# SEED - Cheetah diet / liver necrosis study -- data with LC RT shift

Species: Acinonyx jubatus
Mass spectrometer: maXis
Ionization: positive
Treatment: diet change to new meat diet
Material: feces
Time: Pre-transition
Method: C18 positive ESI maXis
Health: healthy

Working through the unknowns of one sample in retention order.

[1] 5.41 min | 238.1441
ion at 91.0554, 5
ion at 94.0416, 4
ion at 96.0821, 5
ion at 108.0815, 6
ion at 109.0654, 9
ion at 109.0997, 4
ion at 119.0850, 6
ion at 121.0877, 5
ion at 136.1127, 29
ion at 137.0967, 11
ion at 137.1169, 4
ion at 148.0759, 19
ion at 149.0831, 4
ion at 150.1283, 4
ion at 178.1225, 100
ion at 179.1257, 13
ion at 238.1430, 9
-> Likely formula C13H19NO3 ([M+H]+, ion C13H20NO3+).
Annotated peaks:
  238.1430: C13H20NO3+ precursor
  178.1225: C11H16NO+ (loss of C2H4O2)
  150.1283: C10H16N+ (loss of C3H4O3)
  148.0759: C9H10NO+ (loss of C4H10O2)
  137.0967: C9H13O+
  136.1127: C9H14N+
  119.0850: C9H11+
  109.0654: C7H9O+
  108.0815: C7H10N+

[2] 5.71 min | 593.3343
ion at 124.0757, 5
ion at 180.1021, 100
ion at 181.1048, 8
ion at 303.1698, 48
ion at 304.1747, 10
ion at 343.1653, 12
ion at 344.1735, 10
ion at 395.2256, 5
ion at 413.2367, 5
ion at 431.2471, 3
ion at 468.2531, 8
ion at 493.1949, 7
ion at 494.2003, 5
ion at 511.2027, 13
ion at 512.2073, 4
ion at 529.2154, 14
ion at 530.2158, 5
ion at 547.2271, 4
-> [M+H]+ of C33H44N4O6; best candidate, uncertain: Urobilinogen, CCC1=C(C)C(Cc2[nH]c(Cc3[nH]c(CC4NC(=O)C(C)=C4CC)c(C)c3CCC(=O)O)c(CCC(=O)O)c2C)NC1=O. Class: Tetrapyrroles and derivatives.
Ranked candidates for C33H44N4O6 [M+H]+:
  0.62 Urobilinogen, CCC1=C(C)C(Cc2[nH]c(Cc3[nH]c(CC4NC(=O)C(C)=C4CC)c(C)c3CCC(=O)O)c(CCC(=O)O)c2C)NC1=O
  0.06 CCC1=C(C)C(Cc2[nH]c(Cc3[nH]c(CC4NC(=O)C(CC)=C4C)c(C)c3CCC(=O)O)c(CCC(=O)O)c2C)NC1=O
  0.32 other
Annotated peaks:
  468.2531: C31H34NO3+
  343.1653: C19H23N2O4+
  303.1698: C17H23N2O3+
  180.1021: C10H14NO2+
  124.0757: C7H10NO+

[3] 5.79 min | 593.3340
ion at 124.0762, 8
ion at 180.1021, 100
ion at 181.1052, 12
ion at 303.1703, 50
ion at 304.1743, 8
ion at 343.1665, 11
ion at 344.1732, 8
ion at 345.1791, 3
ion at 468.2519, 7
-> [M+H]+ of C33H44N4O6; best candidate, uncertain: Urobilinogen, CCC1=C(C)C(Cc2[nH]c(Cc3[nH]c(CC4NC(=O)C(C)=C4CC)c(C)c3CCC(=O)O)c(CCC(=O)O)c2C)NC1=O. Class: Tetrapyrroles and derivatives.
Ranked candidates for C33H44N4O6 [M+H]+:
  0.70 Urobilinogen, CCC1=C(C)C(Cc2[nH]c(Cc3[nH]c(CC4NC(=O)C(C)=C4CC)c(C)c3CCC(=O)O)c(CCC(=O)O)c2C)NC1=O
  0.06 CCC1=C(C)C(Cc2[nH]c(Cc3[nH]c(CC4NC(=O)C(CC)=C4C)c(C)c3CCC(=O)O)c(CCC(=O)O)c2C)NC1=O
  0.24 other
Annotated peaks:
  343.1665: C19H23N2O4+
  303.1703: C17H23N2O3+
  180.1021: C10H14NO2+
  124.0762: C7H10NO+

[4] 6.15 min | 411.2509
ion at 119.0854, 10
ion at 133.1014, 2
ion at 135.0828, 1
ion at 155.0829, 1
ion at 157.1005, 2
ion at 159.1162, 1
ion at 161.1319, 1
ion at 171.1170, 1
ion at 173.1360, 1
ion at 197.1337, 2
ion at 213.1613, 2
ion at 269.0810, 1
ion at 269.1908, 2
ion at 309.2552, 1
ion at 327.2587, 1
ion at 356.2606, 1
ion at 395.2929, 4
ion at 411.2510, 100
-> Tentative composition C24H36NaO4+.
Ranked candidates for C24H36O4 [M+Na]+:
  0.10 C=CC1(C)CCC2C(=CCC3C(C)(COC(C)=O)CC(OC(C)=O)CC23C)C1
  0.07 C=C1C2CCC3C4(C)CCC(OC(C)=O)C(C)(C)C4CCC3(C2)C1OC(C)=O
  0.05 C=C1C2CCC3C4(C)CCCC(C)(C)C4CCC3(C1OC(C)=O)C2OC(C)=O
  0.78 other
Annotated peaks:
  411.2510: C24H36NaO4+ precursor
  269.1908: C19H25O+
  197.1337: C15H17+
  171.1170: C13H15+
  161.1319: C12H17+
  159.1162: C12H15+
  157.1005: C12H13+
  133.1014: C10H13+
  119.0854: C9H11+

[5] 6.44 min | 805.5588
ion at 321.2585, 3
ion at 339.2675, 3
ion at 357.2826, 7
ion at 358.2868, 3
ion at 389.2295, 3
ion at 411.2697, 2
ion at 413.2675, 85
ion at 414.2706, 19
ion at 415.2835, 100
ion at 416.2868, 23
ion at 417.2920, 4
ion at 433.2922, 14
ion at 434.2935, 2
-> Tentative composition C48H78NaO8+. Class: Steroids and steroid derivatives.
Ranked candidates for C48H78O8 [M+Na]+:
  0.13 CC(CCC(=O)OC1CCC2(C)C(C1)CC(O)C1C2CC(O)C2(C)C(C(C)CCC(=O)O)CCC12)C1CCC2C3CCC4CC(O)CCC4(C)C3CC(O)C12C
  0.11 CC(CCC(=O)OC1CCC2(C)C(C1)CC(O)C1C2CC(O)C2(C)C(C(C)CCC(=O)O)CCC12)C1CCC2C3C(O)CC4CC(O)CCC4(C)C3CCC12C
  0.76 other
Annotated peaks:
  433.2922: C24H42NaO5+

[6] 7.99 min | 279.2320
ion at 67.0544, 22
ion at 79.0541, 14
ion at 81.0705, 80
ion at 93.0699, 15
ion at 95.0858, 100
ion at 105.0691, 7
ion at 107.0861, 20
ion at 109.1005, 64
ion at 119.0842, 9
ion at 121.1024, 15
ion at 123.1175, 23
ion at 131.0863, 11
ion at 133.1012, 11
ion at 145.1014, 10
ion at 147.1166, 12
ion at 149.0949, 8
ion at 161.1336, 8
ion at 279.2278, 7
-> Probably FA 18:3, C18H30O2, as [M+H]+.
Annotated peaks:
  161.1336: C12H17+
  147.1166: C11H15+
  145.1014: C11H13+
  133.1012: C10H13+
  131.0863: C10H11+
  123.1175: C9H15+
  109.1005: C8H13+
  107.0861: C8H11+
  105.0691: C8H9+
  95.0858: C7H11+
  93.0699: C7H9+
  81.0705: C6H9+
  79.0541: C6H7+
  67.0544: C5H7+

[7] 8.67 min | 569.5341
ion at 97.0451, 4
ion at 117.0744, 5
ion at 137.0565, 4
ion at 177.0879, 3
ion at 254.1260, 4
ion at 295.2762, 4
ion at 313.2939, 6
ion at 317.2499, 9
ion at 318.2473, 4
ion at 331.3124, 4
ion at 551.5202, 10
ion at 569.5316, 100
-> Likely inorganic or metal-containing ion. A better scan would help confirm this.

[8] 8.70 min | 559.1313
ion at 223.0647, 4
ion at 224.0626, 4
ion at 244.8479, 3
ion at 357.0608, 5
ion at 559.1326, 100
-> Likely siloxane background ion. A better scan would help confirm this.

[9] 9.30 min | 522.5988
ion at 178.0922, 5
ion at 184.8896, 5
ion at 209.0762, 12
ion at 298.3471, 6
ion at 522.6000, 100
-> Tentative composition C36H76N+. A better scan would help confirm this.

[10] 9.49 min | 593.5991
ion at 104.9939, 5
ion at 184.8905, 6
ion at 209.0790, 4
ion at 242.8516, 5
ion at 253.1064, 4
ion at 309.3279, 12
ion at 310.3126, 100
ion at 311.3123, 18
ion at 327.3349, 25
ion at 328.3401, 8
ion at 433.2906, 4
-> Tentative composition C38H77N2O2+. The call may need more than this one scan.

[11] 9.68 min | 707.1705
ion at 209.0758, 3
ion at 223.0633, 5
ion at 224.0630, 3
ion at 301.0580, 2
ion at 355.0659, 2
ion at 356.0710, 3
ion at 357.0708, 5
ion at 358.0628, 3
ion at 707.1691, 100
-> Likely siloxane background ion. A better scan would help confirm this.

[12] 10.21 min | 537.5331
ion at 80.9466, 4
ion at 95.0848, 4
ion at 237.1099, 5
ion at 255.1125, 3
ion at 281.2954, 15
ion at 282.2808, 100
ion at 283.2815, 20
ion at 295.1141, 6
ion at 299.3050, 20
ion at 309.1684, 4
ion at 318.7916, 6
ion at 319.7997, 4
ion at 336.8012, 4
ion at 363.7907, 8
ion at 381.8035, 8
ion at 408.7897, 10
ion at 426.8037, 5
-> Composition C34H69N2O2+; not identified further.

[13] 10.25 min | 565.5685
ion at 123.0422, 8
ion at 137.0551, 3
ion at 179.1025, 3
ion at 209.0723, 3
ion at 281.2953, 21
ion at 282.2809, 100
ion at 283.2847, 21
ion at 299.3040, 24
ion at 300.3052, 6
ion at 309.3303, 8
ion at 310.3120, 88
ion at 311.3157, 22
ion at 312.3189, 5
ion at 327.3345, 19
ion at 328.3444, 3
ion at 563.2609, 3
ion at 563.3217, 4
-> Tentative composition C36H73N2O2+. The call may need more than this one scan.

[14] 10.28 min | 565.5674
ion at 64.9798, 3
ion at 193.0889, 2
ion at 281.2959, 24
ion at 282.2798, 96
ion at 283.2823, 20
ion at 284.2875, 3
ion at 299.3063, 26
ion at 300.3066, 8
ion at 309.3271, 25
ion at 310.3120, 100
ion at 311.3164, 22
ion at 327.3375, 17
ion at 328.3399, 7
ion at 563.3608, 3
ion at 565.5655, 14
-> Composition C36H73N2O2+; not identified further. Class: Fatty Acyls.
Annotated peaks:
  565.5655: C36H73N2O2+ precursor
  327.3375: C20H43N2O+
  309.3271: C20H41N2+
  299.3063: C18H39N2O+
  282.2798: C18H36NO+
  281.2959: C18H37N2+

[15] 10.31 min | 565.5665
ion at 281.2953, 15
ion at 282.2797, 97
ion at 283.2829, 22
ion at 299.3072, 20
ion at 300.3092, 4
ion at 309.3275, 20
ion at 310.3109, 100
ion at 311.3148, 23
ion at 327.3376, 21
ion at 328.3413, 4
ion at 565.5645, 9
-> Likely N-[2-(hexadecanoylamino)ethyl]octadecanamide, CCCCCCCCCCCCCCCCCC(=O)NCCNC(=O)CCCCCCCCCCCCCCC or a close isomer (C36H72N2O2, [M+H]+). Class: Fatty Acyls.
Ranked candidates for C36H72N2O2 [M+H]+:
  0.73 N-[2-(hexadecanoylamino)ethyl]octadecanamide, CCCCCCCCCCCCCCCCCC(=O)NCCNC(=O)CCCCCCCCCCCCCCC
  0.27 other
Annotated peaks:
  565.5645: C36H73N2O2+ precursor
  327.3376: C20H43N2O+
  310.3109: C20H40NO+
  309.3275: C20H41N2+
  299.3072: C18H39N2O+
  282.2797: C18H36NO+
  281.2953: C18H37N2+

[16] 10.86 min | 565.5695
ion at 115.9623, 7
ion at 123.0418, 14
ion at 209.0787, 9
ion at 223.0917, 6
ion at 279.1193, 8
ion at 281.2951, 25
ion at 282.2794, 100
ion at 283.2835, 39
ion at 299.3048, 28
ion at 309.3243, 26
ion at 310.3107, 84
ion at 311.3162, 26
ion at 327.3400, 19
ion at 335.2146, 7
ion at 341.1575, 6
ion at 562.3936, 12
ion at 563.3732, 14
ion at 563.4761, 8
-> Likely N-[2-(hexadecanoylamino)ethyl]octadecanamide, CCCCCCCCCCCCCCCCCC(=O)NCCNC(=O)CCCCCCCCCCCCCCC or a close isomer (C36H72N2O2, [M+H]+). Class: Fatty Acyls. A better scan would help confirm this.
Ranked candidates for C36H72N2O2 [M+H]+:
  0.71 N-[2-(hexadecanoylamino)ethyl]octadecanamide, CCCCCCCCCCCCCCCCCC(=O)NCCNC(=O)CCCCCCCCCCCCCCC
  0.29 other
Annotated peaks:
  310.3107: C20H40NO+
  282.2794: C18H36NO+
  281.2951: C18H37N2+

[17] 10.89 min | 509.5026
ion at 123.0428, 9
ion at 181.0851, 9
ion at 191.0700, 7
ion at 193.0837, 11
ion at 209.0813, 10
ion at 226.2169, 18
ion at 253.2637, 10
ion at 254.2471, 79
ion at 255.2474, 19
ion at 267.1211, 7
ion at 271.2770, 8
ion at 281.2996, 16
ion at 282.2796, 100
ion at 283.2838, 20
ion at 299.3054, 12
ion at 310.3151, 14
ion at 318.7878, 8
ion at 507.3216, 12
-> Tentative composition C32H65N2O2+. A better scan would help confirm this.
Ranked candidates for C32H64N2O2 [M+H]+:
  0.41 N-[2-(tetradecanoylamino)ethyl]hexadecanamide, CCCCCCCCCCCCCCCC(=O)NCCNC(=O)CCCCCCCCCCCCC
  0.59 other
Annotated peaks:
  299.3054: C18H39N2O+
  282.2796: C18H36NO+
  254.2471: C16H32NO+
  253.2637: C16H33N2+
  226.2169: C14H28NO+

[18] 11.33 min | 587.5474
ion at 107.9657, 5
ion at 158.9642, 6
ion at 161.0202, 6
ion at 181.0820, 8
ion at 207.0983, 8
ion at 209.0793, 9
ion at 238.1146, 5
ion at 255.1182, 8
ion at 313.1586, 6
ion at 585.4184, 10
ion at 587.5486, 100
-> Composition C36H72N2NaO2+; not identified further. This ion alone may not settle the call.

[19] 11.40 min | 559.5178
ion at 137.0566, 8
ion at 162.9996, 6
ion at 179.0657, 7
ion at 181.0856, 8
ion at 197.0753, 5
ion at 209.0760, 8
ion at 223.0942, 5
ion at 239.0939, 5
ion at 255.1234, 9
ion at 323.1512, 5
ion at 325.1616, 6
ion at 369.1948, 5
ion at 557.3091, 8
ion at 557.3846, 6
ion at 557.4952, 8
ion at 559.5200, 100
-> Tentative composition C34H68N2NaO2+. This ion alone may not settle the call.

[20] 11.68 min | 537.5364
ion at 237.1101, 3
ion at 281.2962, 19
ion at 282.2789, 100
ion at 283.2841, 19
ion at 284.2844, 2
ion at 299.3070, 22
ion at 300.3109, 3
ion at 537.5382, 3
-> Tentatively N-[2-(hexadecanoylamino)ethyl]hexadecanamide, CCCCCCCCCCCCCCCC(=O)NCCNC(=O)CCCCCCCCCCCCCCC or a related isomer (C34H68N2O2, [M+H]+). Class: Fatty Acyls. A better scan would help confirm this.
Ranked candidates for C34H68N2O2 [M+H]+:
  0.57 N-[2-(hexadecanoylamino)ethyl]hexadecanamide, CCCCCCCCCCCCCCCC(=O)NCCNC(=O)CCCCCCCCCCCCCCC
  0.43 other
Annotated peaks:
  537.5382: C34H69N2O2+ precursor
  299.3070: C18H39N2O+
  282.2789: C18H36NO+
  281.2962: C18H37N2+

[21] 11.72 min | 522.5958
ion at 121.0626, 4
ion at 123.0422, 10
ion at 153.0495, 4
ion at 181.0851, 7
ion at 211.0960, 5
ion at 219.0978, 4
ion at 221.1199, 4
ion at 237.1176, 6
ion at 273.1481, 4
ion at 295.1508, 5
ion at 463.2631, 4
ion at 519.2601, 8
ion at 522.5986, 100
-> Tentative composition C36H76N+. A better scan would help confirm this.

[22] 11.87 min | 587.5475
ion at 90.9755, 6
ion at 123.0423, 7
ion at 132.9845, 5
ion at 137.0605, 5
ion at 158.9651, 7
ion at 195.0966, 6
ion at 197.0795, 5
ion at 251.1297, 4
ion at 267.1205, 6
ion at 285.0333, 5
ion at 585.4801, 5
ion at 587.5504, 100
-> Tentative composition C36H72N2NaO2+. This ion alone may not settle the call.

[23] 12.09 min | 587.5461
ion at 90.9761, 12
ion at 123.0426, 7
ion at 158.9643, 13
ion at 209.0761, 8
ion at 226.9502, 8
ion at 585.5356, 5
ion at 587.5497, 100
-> Likely inorganic or metal-containing ion.

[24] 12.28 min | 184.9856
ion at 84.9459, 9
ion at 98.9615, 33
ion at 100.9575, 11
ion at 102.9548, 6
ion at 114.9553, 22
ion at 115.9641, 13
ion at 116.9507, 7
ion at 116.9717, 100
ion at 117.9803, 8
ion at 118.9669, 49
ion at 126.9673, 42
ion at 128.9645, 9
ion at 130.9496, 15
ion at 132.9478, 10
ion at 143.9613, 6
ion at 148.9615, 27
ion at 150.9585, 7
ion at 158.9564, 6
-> Likely inorganic or metal-containing ion.

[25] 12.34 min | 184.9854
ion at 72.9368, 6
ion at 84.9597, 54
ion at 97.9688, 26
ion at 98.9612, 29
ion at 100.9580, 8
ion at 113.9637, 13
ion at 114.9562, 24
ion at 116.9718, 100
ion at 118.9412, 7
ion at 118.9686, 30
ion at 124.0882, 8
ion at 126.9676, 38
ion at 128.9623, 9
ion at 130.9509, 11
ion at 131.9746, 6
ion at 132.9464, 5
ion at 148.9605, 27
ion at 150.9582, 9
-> Likely inorganic or metal-containing ion.

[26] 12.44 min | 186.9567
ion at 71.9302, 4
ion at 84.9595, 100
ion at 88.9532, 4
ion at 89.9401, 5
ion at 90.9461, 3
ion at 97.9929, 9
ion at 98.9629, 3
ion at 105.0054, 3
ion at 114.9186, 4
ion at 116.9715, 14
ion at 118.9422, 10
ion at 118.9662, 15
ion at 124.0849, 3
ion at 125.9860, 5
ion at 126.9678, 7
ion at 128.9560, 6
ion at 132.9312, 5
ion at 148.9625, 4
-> Likely inorganic or metal-containing ion.
